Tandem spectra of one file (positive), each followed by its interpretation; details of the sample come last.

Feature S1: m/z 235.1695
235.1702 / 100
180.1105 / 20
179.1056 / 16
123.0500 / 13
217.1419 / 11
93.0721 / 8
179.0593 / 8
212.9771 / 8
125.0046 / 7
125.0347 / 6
Ion formula C15H23O2+; adduct and structure open. A better scan would help confirm this. Observed at 5.7 min.

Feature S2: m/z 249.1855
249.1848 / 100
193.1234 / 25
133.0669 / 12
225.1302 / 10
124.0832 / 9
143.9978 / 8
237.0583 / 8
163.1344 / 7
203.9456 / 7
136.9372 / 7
Ion formula probably C16H25O2+. A better scan would help confirm this. Observed at 5.8 min.

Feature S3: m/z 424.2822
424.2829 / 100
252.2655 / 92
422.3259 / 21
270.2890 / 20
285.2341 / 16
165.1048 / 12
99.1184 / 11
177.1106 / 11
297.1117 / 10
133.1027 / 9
Ion formula probably C20H43NO6P+. A better scan would help confirm this. Observed at 5.9 min.

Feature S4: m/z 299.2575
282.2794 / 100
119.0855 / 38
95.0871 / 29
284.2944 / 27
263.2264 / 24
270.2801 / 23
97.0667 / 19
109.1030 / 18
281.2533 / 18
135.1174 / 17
Ion formula probably C18H35O3+. Much of the strong signal is not assigned to this ion. Observed at 5.9 min.

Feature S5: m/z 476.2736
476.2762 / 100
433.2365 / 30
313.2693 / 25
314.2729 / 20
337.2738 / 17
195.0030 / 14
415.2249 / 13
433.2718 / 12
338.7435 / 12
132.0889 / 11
Likely formula C21H44NO7P ([M+Na]+, ion C21H44NNaO7P+). Observed at 5.9 min.

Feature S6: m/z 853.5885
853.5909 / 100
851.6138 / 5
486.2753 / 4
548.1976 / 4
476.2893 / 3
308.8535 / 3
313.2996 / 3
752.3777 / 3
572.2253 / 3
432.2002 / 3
Ion formula C42H86NaO15+; adduct and structure open. This ion alone may not settle the call. Observed at 5.9 min.

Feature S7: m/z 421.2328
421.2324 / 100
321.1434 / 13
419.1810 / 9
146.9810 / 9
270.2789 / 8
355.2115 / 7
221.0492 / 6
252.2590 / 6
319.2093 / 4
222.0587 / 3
[M+Na]+ of C18H39O7P; best candidate, uncertain: Tri(butoxyethyl)phosphate, CCCCOCCOP(=O)(OCCOCCCC)OCCOCCCC. Observed at 6.0 min.

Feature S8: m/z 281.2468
263.2375 / 100 C18H31O+ (H2O lost)
83.0866 / 99 C6H11+
245.2261 / 98 C18H29+ (2 H2O lost)
97.1018 / 86 C7H13+
133.1034 / 64
264.2410 / 57
111.1163 / 48 C8H15+
81.0725 / 38
137.0943 / 34
147.1160 / 33
Likely formula C18H32O2 ([M+H]+, ion C18H33O2+). Likely class: Fatty Acyls. Observed at 6.0 min.

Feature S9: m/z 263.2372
263.2378 / 100 C18H31O+ (precursor)
245.2274 / 28 C18H29+ (H2O lost)
95.0857 / 15 C7H11+
81.0709 / 14 C6H9+
109.1024 / 11 C8H13+
123.1168 / 11 C9H15+
121.1009 / 9 C9H13+
133.1032 / 8
149.1323 / 7 C11H17+
246.2300 / 7
Ion formula C18H31O+; adduct and structure open. Likely class: Fatty Acyls. Observed at 6.0 min.

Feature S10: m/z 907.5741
454.2934 / 100 C21H45NO7P+
455.2977 / 38
313.2705 / 25
455.2264 / 10
393.2384 / 10 C21H33N2O5+
848.0768 / 9
388.1106 / 8
142.1006 / 7
355.2231 / 7 C18H31N2O5+
436.2914 / 7
Ion formula probably C42H89N2O14P2+. A better scan would help confirm this. Observed at 6.0 min.

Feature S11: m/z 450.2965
313.2747 / 100 C19H37O3+
450.2995 / 40 C22H45NO6P+ (precursor)
282.2775 / 21
436.2815 / 20 C21H43NO6P+ (CH2 lost)
393.2387 / 15
278.2863 / 6 C19H36N+
216.0639 / 4 C5H15NO6P+
155.0077 / 4
Ion formula probably C22H45NO6P+. A better scan would help confirm this. Observed at 6.0 min.

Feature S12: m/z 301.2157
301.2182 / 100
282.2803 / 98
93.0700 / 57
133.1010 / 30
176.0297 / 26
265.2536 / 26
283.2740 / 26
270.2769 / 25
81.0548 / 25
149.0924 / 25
Small ions: 133.1010 C10H13+, 93.0700 C7H9+. No confident formula. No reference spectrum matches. Observed at 6.1 min.

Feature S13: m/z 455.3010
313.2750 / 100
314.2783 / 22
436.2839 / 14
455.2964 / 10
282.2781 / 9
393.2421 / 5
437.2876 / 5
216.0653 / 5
Ion formula probably C28H40NO4+. The selected precursor is its M+1 isotope peak. Observed at 6.1 min.

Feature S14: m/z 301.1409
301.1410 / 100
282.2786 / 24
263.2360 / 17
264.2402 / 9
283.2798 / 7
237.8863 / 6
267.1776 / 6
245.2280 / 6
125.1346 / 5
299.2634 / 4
Ion formula probably C16H22NaO4+. A better scan would help confirm this. Observed at 6.1 min.

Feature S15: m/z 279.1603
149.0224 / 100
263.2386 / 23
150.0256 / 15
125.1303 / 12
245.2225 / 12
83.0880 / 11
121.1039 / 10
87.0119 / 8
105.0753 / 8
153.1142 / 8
Likely formula C16H22O4 ([M+H]+, ion C16H23O4+). Observed at 6.1 min.

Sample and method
Species: Homo sapiens
Instrument: impact
Preparation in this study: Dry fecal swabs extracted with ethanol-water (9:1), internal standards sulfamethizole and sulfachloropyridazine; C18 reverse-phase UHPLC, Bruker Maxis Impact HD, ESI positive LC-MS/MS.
Clinical group: healthy
Extract: ethanol-water (9:1)
Material: feces
Method: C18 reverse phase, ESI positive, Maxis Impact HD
Time: day 6
Dataset: Malawi Legume Study
